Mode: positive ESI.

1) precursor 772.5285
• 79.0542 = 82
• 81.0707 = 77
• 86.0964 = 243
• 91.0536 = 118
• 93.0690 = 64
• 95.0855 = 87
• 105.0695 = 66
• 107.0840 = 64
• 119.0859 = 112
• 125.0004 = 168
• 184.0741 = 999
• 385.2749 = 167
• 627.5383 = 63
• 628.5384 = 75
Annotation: Ion formula probably C45H75NO7P+. Another ion of the same compound would help confirm this. Confidence 0.60. Observed at 329 s.
Annotated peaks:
  627.5383 = C41H71O4+ (C4H4NO3P lost)
  119.0859 = C9H11+
  105.0695 = C8H9+
  95.0855 = C7H11+
  93.0690 = C7H9+
  91.0536 = C7H7+
  86.0964 = C5H12N+
  81.0707 = C6H9+
  79.0542 = C6H7+

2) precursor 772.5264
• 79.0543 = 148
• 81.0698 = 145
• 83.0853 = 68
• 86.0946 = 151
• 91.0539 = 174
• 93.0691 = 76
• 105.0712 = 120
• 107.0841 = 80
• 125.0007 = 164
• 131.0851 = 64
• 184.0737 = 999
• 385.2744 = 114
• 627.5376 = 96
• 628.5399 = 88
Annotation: Ion formula probably C45H75NO7P+. Another ion of the same compound would help confirm this. Confidence 0.51. Observed at 330 s.
Annotated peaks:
  627.5376 = C41H71O4+ (C4H4NO3P lost)
  131.0851 = C10H11+
  105.0712 = C8H9+
  93.0691 = C7H9+
  91.0539 = C7H7+
  83.0853 = C6H11+
  81.0698 = C6H9+
  79.0543 = C6H7+

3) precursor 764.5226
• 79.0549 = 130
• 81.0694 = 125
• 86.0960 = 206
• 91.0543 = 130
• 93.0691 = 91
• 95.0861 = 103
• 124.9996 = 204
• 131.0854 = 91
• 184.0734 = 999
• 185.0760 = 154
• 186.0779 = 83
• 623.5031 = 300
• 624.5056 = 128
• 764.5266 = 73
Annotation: Ion formula probably C43H75NO8P+. Class: Glycerophospholipids. Confidence 0.76. Observed at 331 s.
Annotated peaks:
  764.5266 = C43H75NO8P+ (precursor)
  623.5031 = C41H67O4+ (C2H8NO4P lost)
  131.0854 = C10H11+
  95.0861 = C7H11+
  93.0691 = C7H9+
  91.0543 = C7H7+
  86.0960 = C5H12N+
  81.0694 = C6H9+
  79.0549 = C6H7+

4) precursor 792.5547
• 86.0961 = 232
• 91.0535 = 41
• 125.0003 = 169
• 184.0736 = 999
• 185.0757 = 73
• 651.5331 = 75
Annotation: Ion formula C45H79NO8P+; adduct and structure open. A better scan would help confirm this. Confidence 0.93. Observed at 361 s.
Annotated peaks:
  91.0535 = C7H7+
  86.0961 = C5H12N+

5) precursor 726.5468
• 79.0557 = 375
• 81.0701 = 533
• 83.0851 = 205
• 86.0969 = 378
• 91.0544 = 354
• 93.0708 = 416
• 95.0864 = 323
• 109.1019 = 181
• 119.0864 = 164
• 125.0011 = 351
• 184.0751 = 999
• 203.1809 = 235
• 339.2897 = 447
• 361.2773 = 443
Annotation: Ion formula probably C41H77NO7P+. A better scan would help confirm this. Confidence 0.73. Observed at 397 s.
Annotated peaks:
  339.2897 = C21H39O3+
  203.1809 = C15H23+
  119.0864 = C9H11+
  109.1019 = C8H13+
  95.0864 = C7H11+
  93.0708 = C7H9+
  91.0544 = C7H7+
  86.0969 = C5H12N+
  83.0851 = C6H11+
  81.0701 = C6H9+
  79.0557 = C6H7+

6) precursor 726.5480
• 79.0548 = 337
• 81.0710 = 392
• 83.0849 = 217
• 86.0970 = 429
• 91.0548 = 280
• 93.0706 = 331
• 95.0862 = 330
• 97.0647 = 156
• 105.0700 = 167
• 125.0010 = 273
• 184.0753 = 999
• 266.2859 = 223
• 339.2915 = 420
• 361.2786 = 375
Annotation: A weak lead: PE O-36:4, C41H76NO7P, [M+H]+. A better scan would help confirm this. Confidence 0.63. Observed at 398 s.
Annotated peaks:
  339.2915 = C21H39O3+
  266.2859 = C18H36N+
  105.0700 = C8H9+
  97.0647 = C6H9O+
  95.0862 = C7H11+
  93.0706 = C7H9+
  91.0548 = C7H7+
  86.0970 = C5H12N+
  83.0849 = C6H11+
  81.0710 = C6H9+
  79.0548 = C6H7+

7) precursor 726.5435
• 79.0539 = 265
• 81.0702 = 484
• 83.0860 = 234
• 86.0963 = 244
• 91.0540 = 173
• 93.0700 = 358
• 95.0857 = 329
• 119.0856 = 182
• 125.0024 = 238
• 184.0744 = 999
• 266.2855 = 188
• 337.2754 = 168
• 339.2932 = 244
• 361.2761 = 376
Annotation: Ion formula probably C41H77NO7P+. A better scan would help confirm this. Confidence 0.70. Observed at 399 s.
Annotated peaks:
  361.2761 = C23H37O3+
  337.2754 = C21H37O3+
  266.2855 = C18H36N+
  119.0856 = C9H11+
  95.0857 = C7H11+
  93.0700 = C7H9+
  91.0540 = C7H7+
  86.0963 = C5H12N+
  83.0860 = C6H11+
  81.0702 = C6H9+
  79.0539 = C6H7+

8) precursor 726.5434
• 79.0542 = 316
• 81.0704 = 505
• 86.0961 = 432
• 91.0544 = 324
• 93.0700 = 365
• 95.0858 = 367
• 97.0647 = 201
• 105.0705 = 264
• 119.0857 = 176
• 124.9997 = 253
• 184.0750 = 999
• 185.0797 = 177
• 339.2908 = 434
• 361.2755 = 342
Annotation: Ion formula probably C41H77NO7P+. Class: Glycerophospholipids. A better scan would help confirm this. Confidence 0.80. Observed at 400 s.
Annotated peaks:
  361.2755 = C23H37O3+
  339.2908 = C21H39O3+
  119.0857 = C9H11+
  105.0705 = C8H9+
  97.0647 = C6H9O+
  95.0858 = C7H11+
  93.0700 = C7H9+
  91.0544 = C7H7+
  86.0961 = C5H12N+
  81.0704 = C6H9+
  79.0542 = C6H7+

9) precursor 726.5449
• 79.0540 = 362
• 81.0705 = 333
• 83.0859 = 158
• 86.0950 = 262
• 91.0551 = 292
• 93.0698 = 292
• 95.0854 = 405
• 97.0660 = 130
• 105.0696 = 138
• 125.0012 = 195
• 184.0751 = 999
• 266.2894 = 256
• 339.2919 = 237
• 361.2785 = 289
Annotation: Ion formula probably C41H77NO7P+. A better scan would help confirm this. Confidence 0.77. Observed at 401 s.
Annotated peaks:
  105.0696 = C8H9+
  97.0660 = C6H9O+
  95.0854 = C7H11+
  93.0698 = C7H9+
  91.0551 = C7H7+
  83.0859 = C6H11+
  81.0705 = C6H9+
  79.0540 = C6H7+

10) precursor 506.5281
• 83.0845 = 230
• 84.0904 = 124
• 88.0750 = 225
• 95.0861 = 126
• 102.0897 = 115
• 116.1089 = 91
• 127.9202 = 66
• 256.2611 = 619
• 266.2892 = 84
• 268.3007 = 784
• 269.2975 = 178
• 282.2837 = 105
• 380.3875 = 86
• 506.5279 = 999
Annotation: Ion formula probably C34H68NO+. Confidence 0.58. Observed at 416 s.
Annotated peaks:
  506.5279 = C34H68NO+ (precursor)
  380.3875 = C25H50NO+ (C9H18 lost)
  268.3007 = C18H38N+
  95.0861 = C7H11+
  88.0750 = C4H10NO+
  83.0845 = C6H11+
Structure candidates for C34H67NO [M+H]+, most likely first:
  0.39 N-[(Z)-octadec-9-enyl]hexadecanamide, CCCCCCCCC=CCCCCCCCCNC(=O)CCCCCCCCCCCCCCC
  0.61 other

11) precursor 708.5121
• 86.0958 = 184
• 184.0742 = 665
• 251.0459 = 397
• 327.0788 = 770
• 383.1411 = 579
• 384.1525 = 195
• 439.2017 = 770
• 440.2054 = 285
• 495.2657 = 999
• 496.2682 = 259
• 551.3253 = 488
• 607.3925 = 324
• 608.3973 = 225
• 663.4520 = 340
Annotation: Neutral losses: C2H7N to 663.4520. Fragments with one fitting formula: 86.0958 C5H12N+. Observed at 416 s.

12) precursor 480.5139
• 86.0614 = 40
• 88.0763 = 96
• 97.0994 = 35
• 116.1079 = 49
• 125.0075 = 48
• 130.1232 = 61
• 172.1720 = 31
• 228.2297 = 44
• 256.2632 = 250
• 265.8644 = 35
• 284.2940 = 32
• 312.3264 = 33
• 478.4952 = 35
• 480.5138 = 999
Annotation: Likely formula C32H65NO ([M+H]+, ion C32H66NO+). Confidence 0.92. Observed at 416 s.
Annotated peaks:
  480.5138 = C32H66NO+ (precursor)
  312.3264 = C20H42NO+ (C12H24 lost)
  284.2940 = C18H38NO+ (C14H28 lost)
  256.2632 = C16H34NO+
  130.1232 = C7H16NO+
  116.1079 = C6H14NO+
  88.0763 = C4H10NO+
  86.0614 = C4H8NO+
Structure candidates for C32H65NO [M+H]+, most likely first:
  0.30 N-hexadecylhexadecanamide, CCCCCCCCCCCCCCCCNC(=O)CCCCCCCCCCCCCCC
  0.29 N-octadecyltetradecanamide, CCCCCCCCCCCCCCCCCCNC(=O)CCCCCCCCCCCCC
  0.03 N-tetradecyloctadecanamide, CCCCCCCCCCCCCCCCCC(=O)NCCCCCCCCCCCCCC
  0.38 other

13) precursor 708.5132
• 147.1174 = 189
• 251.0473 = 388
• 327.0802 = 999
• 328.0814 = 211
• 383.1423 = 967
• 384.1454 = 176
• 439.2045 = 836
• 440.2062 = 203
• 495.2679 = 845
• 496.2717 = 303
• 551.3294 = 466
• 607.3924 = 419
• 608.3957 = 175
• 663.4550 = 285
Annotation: Neutral losses: C2H7N to 663.4550. Fragments with one fitting formula: 147.1174 C11H15+. Observed at 419 s.

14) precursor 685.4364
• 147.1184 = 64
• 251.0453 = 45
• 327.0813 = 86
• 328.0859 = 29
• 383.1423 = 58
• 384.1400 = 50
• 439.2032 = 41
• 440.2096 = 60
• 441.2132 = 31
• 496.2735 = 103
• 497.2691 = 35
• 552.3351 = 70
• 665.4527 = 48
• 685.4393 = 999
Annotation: [M+Na]+ of C42H63O4P, probably Tris(2,4-di-tert-butylphenyl)phosphate, CC(C)(C)c1ccc(OP(=O)(Oc2ccc(C(C)(C)C)cc2C(C)(C)C)Oc2ccc(C(C)(C)C)cc2C(C)(C)C)c(C(C)(C)C)c1. Another ion of the same compound would help confirm this. Confidence 0.76. Observed at 419 s.
Annotated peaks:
  685.4393 = C42H63NaO4P+ (precursor)
  441.2132 = C24H35NaO4P+
  383.1423 = C22H24O4P+
  147.1184 = C11H15+

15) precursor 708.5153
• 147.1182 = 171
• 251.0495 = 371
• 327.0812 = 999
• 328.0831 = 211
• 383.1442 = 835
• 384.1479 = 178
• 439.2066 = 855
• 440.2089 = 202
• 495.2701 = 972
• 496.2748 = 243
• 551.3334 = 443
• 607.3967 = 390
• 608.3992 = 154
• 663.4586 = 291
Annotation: Neutral losses: C2H7N to 663.4586. Observed at 420 s.

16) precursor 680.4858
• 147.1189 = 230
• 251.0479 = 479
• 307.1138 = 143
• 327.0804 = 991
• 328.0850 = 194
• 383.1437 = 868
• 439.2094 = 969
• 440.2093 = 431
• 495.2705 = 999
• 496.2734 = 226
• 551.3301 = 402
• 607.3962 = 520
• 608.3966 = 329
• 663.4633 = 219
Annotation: Tentatively Tris(2,4-di-tert-butylphenyl)phosphate, CC(C)(C)c1ccc(OP(=O)(Oc2ccc(C(C)(C)C)cc2C(C)(C)C)Oc2ccc(C(C)(C)C)cc2C(C)(C)C)c(C(C)(C)C)c1 (C42H63O4P, [M+NH4]+). Class: Organic phosphoric acids and derivatives. Confidence 0.69. Observed at 421 s.
Annotated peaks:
  607.3962 = C38H56O4P+ (C4H11N lost)
  551.3301 = C34H48O4P+ (C8H19N lost)
  495.2705 = C30H40O4P+ (C12H27N lost)
  383.1437 = C22H24O4P+
  307.1138 = C23H15O+
Structure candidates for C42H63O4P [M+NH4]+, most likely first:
  0.69 Tris(2,4-di-tert-butylphenyl)phosphate, CC(C)(C)c1ccc(OP(=O)(Oc2ccc(C(C)(C)C)cc2C(C)(C)C)Oc2ccc(C(C)(C)C)cc2C(C)(C)C)c(C(C)(C)C)c1
  0.31 other

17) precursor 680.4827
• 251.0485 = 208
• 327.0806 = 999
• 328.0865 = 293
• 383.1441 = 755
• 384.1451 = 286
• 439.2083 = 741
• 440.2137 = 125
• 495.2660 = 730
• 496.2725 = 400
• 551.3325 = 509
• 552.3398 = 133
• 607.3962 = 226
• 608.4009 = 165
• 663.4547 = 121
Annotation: Ion formula probably C42H67NO4P+. Confidence 0.85. Observed at 422 s.
Annotated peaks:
  663.4547 = C42H64O4P+ (NH3 lost)
  607.3962 = C38H56O4P+ (C4H11N lost)
  551.3325 = C34H48O4P+ (C8H19N lost)
  495.2660 = C30H40O4P+ (C12H27N lost)
  383.1441 = C22H24O4P+

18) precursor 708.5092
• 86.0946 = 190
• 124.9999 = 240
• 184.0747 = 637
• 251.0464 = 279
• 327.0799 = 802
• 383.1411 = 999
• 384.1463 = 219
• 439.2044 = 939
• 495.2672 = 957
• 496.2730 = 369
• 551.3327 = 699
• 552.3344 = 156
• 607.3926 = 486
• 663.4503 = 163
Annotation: Neutral losses: C2H7N to 663.4503. Observed at 431 s.

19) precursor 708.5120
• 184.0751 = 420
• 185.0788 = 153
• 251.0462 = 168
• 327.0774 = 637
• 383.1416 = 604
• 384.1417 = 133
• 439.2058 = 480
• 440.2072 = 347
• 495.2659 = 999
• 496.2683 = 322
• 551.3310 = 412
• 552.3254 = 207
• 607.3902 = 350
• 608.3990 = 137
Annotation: Not annotated. Observed at 432 s.

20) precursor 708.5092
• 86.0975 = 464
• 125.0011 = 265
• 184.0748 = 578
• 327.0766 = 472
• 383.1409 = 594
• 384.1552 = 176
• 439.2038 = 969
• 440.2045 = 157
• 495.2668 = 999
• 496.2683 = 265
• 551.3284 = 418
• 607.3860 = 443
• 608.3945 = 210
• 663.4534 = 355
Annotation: Neutral losses: C2H7N to 663.4534. Fragments with one fitting formula: 86.0975 C5H12N+. Observed at 433 s.

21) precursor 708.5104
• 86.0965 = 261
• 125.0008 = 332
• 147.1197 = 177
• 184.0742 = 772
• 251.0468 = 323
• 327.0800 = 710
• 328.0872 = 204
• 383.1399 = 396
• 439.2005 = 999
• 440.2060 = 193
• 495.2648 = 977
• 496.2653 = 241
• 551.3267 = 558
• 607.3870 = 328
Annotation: Fragments with one fitting formula: 86.0965 C5H12N+. Observed at 435 s.

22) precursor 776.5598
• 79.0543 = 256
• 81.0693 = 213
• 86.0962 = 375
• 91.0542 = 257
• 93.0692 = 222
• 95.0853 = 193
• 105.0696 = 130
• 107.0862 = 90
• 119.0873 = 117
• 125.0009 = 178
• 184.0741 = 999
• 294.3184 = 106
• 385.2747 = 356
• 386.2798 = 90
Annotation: Ion formula probably C45H79NO7P+. Confidence 0.85. Observed at 451 s.
Annotated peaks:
  294.3184 = C20H40N+
  107.0862 = C8H11+
  105.0696 = C8H9+
  95.0853 = C7H11+
  93.0692 = C7H9+
  91.0542 = C7H7+
  86.0962 = C5H12N+
  81.0693 = C6H9+
  79.0543 = C6H7+

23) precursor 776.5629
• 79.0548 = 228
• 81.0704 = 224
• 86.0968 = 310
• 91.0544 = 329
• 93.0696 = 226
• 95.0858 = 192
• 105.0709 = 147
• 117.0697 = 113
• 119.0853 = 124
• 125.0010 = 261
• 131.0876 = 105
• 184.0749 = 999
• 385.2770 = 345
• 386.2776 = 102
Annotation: Ion formula probably C45H79NO7P+. Confidence 0.85. Observed at 451 s.
Annotated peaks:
  119.0853 = C9H11+
  117.0697 = C9H9+
  105.0709 = C8H9+
  95.0858 = C7H11+
  93.0696 = C7H9+
  91.0544 = C7H7+
  86.0968 = C5H12N+
  81.0704 = C6H9+
  79.0548 = C6H7+

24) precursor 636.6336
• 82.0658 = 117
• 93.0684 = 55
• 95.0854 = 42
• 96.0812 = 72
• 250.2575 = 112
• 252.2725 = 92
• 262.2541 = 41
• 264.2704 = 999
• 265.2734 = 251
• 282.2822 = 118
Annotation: A weak lead: Cer 41:1;O2, C41H81NO3, [M+H]+. A better scan would help confirm this. Confidence 0.68. Observed at 452 s.
Annotated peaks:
  264.2704 = C18H34N+
  262.2541 = C18H32N+
  96.0812 = C6H10N+
  95.0854 = C7H11+
  82.0658 = C5H8N+

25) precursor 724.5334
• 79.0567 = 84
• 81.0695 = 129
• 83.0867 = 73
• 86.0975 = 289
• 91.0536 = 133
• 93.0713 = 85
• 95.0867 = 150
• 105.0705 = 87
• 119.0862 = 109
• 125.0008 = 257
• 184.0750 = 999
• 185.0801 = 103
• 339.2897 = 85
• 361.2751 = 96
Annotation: Ion formula probably C41H75NO7P+. Observed at 453 s.
Annotated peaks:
  361.2751 = C23H37O3+
  339.2897 = C21H39O3+
  119.0862 = C9H11+
  105.0705 = C8H9+
  95.0867 = C7H11+
  93.0713 = C7H9+
  91.0536 = C7H7+
  86.0975 = C5H12N+
  83.0867 = C6H11+
  81.0695 = C6H9+

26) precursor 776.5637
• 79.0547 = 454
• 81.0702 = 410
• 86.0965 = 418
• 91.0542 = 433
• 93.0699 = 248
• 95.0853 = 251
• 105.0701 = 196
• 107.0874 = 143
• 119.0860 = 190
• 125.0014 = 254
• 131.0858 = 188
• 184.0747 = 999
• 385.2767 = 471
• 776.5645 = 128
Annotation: Ion formula probably C45H79NO7P+. Class: Glycerophospholipids. Confidence 0.85. Observed at 469 s.
Annotated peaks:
  776.5645 = C45H79NO7P+ (precursor)
  131.0858 = C10H11+
  119.0860 = C9H11+
  105.0701 = C8H9+
  95.0853 = C7H11+
  93.0699 = C7H9+
  91.0542 = C7H7+
  86.0965 = C5H12N+
  81.0702 = C6H9+
  79.0547 = C6H7+

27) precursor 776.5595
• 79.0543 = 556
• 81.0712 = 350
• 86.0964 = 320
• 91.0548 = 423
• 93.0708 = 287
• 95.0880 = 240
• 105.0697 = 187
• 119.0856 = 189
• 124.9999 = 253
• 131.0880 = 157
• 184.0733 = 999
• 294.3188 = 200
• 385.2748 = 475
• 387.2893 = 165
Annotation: Ion formula probably C45H79NO7P+. Confidence 0.85. Observed at 472 s.
Annotated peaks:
  387.2893 = C25H39O3+
  119.0856 = C9H11+
  105.0697 = C8H9+
  93.0708 = C7H9+
  91.0548 = C7H7+
  86.0964 = C5H12N+
  81.0712 = C6H9+
  79.0543 = C6H7+

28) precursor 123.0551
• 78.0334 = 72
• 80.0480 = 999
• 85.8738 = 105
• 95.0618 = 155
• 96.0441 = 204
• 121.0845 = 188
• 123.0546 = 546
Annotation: Ion formula C6H7N2O+; adduct and structure open. A better scan would help confirm this. Observed at 477 s.

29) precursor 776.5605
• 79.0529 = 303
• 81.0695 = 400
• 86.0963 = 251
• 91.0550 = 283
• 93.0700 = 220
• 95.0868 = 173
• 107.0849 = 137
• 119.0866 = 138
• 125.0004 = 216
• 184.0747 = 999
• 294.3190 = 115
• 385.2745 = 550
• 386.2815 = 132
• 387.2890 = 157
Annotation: Ion formula probably C45H79NO7P+. Class: Glycerophospholipids. Confidence 0.85. Observed at 481 s.
Annotated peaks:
  387.2890 = C25H39O3+
  119.0866 = C9H11+
  107.0849 = C8H11+
  95.0868 = C7H11+
  93.0700 = C7H9+
  91.0550 = C7H7+
  86.0963 = C5H12N+
  81.0695 = C6H9+
  79.0529 = C6H7+

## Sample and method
Organism or sample type: Mus musculus
Instrument: maXis
Health: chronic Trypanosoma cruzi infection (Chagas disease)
Material: heart tissue
Title: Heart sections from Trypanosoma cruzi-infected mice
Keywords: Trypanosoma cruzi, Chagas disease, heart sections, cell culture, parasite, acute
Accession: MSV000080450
